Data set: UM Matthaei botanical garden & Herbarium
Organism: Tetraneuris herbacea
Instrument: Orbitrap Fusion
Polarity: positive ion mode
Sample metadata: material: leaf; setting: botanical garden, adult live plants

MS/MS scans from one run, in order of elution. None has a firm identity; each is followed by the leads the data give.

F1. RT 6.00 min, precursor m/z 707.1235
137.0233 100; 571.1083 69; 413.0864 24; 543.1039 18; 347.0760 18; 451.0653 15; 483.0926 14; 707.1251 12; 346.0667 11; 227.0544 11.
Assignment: Candidate ion formulas, none certain: C32H28NaO17+ (score 0.20, explains 100%).

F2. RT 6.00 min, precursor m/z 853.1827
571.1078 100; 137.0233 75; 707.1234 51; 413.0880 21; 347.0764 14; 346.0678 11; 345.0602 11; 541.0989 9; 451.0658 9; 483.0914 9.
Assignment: Precursor loses C6H10O4 to 707.1234.

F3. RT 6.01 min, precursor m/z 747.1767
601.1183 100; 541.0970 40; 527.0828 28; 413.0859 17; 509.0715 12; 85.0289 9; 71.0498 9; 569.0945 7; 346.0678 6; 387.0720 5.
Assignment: C34H35O19+; most likely C34H34O19 as [M+H]+. No structure assigned. Likely class: Flavonoids. (p = 0.80).
Peak assignments: 71.0498 C4H7O+; 85.0289 C4H5O2+; 387.0720 C19H15O9+; 413.0859 C21H17O9+; 509.0715 C25H17O12+; 527.0828 C25H19O13+; 541.0970 C26H21O13+; 569.0945 C27H21O14+ (C7H14O5 lost); 601.1183 C28H25O15+ (C6H10O4 lost)

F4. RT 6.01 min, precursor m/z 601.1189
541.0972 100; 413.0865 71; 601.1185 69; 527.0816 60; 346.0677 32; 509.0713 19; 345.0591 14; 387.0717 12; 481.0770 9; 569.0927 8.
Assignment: Precursor loses C2H4O2 to 541.0972. Candidate ion formulas, none certain: C28H25O15+ (score 0.90, explains 93%). Top candidate: [M+H]+ of C28H24O15. If C28H25O15+: peaks explained: 569.0927 C27H21O14+, 541.0972 C26H21O13+, 527.0816 C25H19O13+, 509.0713 C25H17O12+, 481.0770 C24H17O11+, 413.0865 C21H17O9+, 387.0717 C19H15O9+, 345.0591 C17H13O8+.

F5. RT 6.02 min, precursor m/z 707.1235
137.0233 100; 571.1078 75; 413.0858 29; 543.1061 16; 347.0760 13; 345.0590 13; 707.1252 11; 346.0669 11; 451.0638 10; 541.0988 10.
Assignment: Candidate ion formulas, none certain: C32H28NaO17+ (score 0.11, explains 100%).

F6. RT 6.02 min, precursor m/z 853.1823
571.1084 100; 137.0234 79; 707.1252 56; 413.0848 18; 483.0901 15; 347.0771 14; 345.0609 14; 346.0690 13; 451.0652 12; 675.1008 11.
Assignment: Precursor loses C6H10O4 to 707.1252.

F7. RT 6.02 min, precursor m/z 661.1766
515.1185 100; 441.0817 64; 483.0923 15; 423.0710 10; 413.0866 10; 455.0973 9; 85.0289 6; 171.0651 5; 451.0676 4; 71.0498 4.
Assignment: Tentative composition C29H34NaO16+. This ion alone may not settle the call. (p = 0.56).
Peak assignments: 85.0289 C4H5O2+; 171.0651 C8H11O4+; 423.0710 C20H16NaO9+; 451.0676 C14H20NaO15+; 483.0923 C22H20NaO11+ (C7H14O5 lost)

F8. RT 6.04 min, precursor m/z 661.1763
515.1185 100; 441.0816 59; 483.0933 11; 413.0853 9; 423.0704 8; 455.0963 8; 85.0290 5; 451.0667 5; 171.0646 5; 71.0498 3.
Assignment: Tentative composition C29H34NaO16+. This ion alone may not settle the call. (p = 0.67).
Peak assignments: 85.0290 C4H5O2+; 171.0646 C8H11O4+; 423.0704 C20H16NaO9+

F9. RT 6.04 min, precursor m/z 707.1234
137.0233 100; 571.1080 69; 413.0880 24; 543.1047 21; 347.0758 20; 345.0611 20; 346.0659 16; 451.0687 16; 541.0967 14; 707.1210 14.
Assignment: Candidate ion formulas, none certain: C32H28NaO17+ (score 0.19, explains 97%).

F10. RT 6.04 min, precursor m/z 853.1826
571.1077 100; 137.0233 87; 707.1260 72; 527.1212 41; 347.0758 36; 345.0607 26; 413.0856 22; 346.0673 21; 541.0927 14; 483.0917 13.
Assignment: Precursor loses C6H10O4 to 707.1260.

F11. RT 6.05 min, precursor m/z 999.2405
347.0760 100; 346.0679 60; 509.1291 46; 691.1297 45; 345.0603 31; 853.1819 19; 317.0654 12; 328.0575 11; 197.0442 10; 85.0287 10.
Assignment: Precursor loses C6H10O4 to 853.1819. Fragments with one fitting formula: 85.0287 C4H5O2+.

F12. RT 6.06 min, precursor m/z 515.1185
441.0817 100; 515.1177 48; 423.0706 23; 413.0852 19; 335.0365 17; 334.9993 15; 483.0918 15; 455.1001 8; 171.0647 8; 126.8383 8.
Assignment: Tentative composition C25H23O12+. (p = 0.51).
Peak assignments: 171.0647 C8H11O4+; 413.0852 C21H17O9+ (C4H6O3 lost); 423.0706 C22H15O9+ (C3H8O3 lost); 441.0817 C22H17O10+ (C3H6O2 lost); 455.1001 C23H19O10+ (C2H4O2 lost); 483.0918 C24H19O11+ (CH4O lost); 515.1177 C25H23O12+ precursor

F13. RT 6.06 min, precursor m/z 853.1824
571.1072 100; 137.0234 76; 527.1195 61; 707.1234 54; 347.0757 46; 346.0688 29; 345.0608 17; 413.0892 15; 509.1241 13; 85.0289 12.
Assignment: Precursor loses C6H10O4 to 707.1234. Fragments with one fitting formula: 85.0289 C4H5O2+.

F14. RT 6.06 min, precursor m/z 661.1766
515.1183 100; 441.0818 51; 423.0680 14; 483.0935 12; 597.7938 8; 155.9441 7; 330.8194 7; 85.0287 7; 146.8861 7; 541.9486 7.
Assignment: Tentative composition C29H34NaO16+. This ion alone may not settle the call. (p = 0.57).
Peak assignments: 85.0287 C4H5O2+; 423.0680 C20H16NaO9+

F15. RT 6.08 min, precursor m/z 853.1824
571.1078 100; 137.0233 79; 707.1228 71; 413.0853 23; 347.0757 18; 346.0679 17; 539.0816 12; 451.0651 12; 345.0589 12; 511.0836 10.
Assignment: Precursor loses C6H10O4 to 707.1228.

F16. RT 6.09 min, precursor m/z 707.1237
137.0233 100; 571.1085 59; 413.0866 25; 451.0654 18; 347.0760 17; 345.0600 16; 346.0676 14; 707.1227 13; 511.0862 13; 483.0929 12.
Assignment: Candidate ion formulas, none certain: C34H27O17+ (score 0.75, explains 95%). Top candidate: [M+H]+ of C34H26O17. If C34H27O17+: peaks explained: 571.1085 C27H23O14+, 511.0862 C25H19O12+, 483.0929 C24H19O11+, 451.0654 C23H15O10+, 413.0866 C21H17O9+, 347.0760 C17H15O8+, 345.0600 C17H13O8+, 137.0233 C7H5O3+.

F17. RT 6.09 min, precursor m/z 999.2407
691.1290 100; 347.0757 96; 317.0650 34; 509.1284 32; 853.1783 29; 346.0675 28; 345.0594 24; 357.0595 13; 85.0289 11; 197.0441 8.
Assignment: Fragments with one fitting formula: 85.0289 C4H5O2+.

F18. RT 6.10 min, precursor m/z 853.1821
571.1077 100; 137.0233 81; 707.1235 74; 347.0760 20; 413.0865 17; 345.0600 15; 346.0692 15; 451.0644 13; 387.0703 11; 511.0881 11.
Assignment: Precursor loses C6H10O4 to 707.1235.

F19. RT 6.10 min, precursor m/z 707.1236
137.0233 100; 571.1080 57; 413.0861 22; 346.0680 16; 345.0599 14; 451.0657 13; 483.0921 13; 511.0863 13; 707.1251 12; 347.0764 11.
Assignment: Candidate ion formulas, none certain: C34H27O17+ (score 0.77, explains 95%). Top candidate: [M+H]+ of C34H26O17. If C34H27O17+: peaks explained: 571.1080 C27H23O14+, 511.0863 C25H19O12+, 483.0921 C24H19O11+, 451.0657 C23H15O10+, 413.0861 C21H17O9+, 347.0764 C17H15O8+, 345.0599 C17H13O8+, 137.0233 C7H5O3+.

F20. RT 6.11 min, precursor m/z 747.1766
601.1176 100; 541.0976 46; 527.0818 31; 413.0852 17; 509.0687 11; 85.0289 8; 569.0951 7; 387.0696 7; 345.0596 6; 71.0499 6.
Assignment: C34H35O19+; most likely C34H34O19 as [M+H]+. No structure assigned. Likely class: Flavonoids. (p = 0.80).
Peak assignments: 71.0499 C4H7O+; 85.0289 C4H5O2+; 345.0596 C17H13O8+; 387.0696 C19H15O9+; 413.0852 C21H17O9+; 527.0818 C25H19O13+; 541.0976 C26H21O13+; 569.0951 C27H21O14+ (C7H14O5 lost); 601.1176 C28H25O15+ (C6H10O4 lost)

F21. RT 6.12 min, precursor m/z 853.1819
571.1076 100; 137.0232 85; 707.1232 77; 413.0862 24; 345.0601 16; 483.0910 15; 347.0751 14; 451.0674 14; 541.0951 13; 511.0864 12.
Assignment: Precursor loses C6H10O4 to 707.1232.

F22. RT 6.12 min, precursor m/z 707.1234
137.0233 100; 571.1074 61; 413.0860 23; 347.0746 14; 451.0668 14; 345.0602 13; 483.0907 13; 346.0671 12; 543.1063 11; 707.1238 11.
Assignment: Candidate ion formulas, none certain: C32H28NaO17+ (score 0.20, explains 100%).

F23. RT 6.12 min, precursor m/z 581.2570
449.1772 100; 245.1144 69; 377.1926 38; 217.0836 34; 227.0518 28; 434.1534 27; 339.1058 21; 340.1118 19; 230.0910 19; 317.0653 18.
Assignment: Tentative composition C29H41O12+. A better scan would help confirm this.

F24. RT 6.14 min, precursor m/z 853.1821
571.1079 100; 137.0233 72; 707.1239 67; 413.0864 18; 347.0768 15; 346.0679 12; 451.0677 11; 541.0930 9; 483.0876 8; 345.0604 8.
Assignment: Precursor loses C6H10O4 to 707.1239.

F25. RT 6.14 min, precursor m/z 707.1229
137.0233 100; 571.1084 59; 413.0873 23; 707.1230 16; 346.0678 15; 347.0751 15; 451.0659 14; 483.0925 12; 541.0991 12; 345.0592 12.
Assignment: Candidate ion formulas, none certain: C34H27O17+ (score 0.66, explains 94%); C27H32O20P+ (score 0.17, explains 100%); C32H28NaO17+ (score 0.09, explains 100%). Top candidate: [M+H]+ of C34H26O17. If C34H27O17+: assigned ions: 571.1084 C27H23O14+, 541.0991 C26H21O13+, 483.0925 C24H19O11+, 451.0659 C23H15O10+, 413.0873 C21H17O9+, 347.0751 C17H15O8+, 345.0592 C17H13O8+, 137.0233 C7H5O3+.

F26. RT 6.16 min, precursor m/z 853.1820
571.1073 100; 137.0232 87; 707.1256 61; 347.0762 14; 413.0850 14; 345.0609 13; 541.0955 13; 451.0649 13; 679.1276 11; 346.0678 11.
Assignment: Precursor loses C6H10O4 to 707.1256.

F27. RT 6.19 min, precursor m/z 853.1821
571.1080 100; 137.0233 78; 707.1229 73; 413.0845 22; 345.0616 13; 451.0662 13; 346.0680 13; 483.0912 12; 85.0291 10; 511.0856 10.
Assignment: Precursor loses C6H10O4 to 707.1229. Fragments with one fitting formula: 85.0291 C4H5O2+.

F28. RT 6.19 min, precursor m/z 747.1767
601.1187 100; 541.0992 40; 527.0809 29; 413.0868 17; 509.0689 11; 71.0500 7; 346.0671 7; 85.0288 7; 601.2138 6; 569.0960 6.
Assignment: C34H35O19+; most likely C34H34O19 as [M+H]+. No structure assigned. (p = 0.80).
Peak assignments: 71.0500 C4H7O+; 85.0288 C4H5O2+; 413.0868 C21H17O9+; 527.0809 C25H19O13+; 541.0992 C26H21O13+; 601.1187 C28H25O15+ (C6H10O4 lost)

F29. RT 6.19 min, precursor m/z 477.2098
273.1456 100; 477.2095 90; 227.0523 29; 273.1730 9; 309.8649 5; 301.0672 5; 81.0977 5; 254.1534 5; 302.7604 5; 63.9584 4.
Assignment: Tentative composition C23H34NaO9+. (p = 0.73).
Peak assignments: 227.0523 C8H12NaO6+; 273.1456 C15H22NaO3+; 301.0672 C14H14NaO6+ (C9H20O3 lost); 477.2095 C23H34NaO9+ precursor

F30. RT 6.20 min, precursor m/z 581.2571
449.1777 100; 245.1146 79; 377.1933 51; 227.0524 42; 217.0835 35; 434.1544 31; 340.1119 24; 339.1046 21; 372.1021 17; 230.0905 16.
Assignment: Tentative composition C29H41O12+. A better scan would help confirm this.

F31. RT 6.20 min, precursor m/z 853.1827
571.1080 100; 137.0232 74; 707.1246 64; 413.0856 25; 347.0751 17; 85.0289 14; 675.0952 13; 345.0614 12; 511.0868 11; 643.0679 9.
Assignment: Precursor loses C6H10O4 to 707.1246. Fragments with one fitting formula: 85.0289 C4H5O2+.

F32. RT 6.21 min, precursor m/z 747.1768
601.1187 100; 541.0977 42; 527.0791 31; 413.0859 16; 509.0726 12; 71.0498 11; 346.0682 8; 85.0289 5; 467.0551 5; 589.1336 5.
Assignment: C34H35O19+; most likely C34H34O19 as [M+H]+. No structure assigned. (p = 0.79).
Peak assignments: 71.0498 C4H7O+; 85.0289 C4H5O2+; 413.0859 C21H17O9+; 509.0726 C25H17O12+; 541.0977 C26H21O13+; 589.1336 C31H25O12+ (C3H10O7 lost); 601.1187 C28H25O15+ (C6H10O4 lost)

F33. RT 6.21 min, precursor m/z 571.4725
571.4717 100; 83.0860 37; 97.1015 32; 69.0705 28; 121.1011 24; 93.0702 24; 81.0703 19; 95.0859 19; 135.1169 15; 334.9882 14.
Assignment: Tentative composition C37H63O4+.
Peak assignments: 69.0705 C5H9+; 81.0703 C6H9+; 83.0860 C6H11+; 93.0702 C7H9+; 95.0859 C7H11+; 97.1015 C7H13+; 121.1011 C9H13+; 135.1169 C10H15+; 571.4717 C37H63O4+ precursor

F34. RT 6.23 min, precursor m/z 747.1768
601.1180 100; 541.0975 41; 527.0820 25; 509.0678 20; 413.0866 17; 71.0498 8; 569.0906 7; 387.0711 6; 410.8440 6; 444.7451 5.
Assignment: C34H35O19+; most likely C34H34O19 as [M+H]+. No structure assigned. (p = 0.79).
Peak assignments: 71.0498 C4H7O+; 387.0711 C19H15O9+; 413.0866 C21H17O9+; 527.0820 C25H19O13+; 541.0975 C26H21O13+; 569.0906 C27H21O14+ (C7H14O5 lost); 601.1180 C28H25O15+ (C6H10O4 lost)
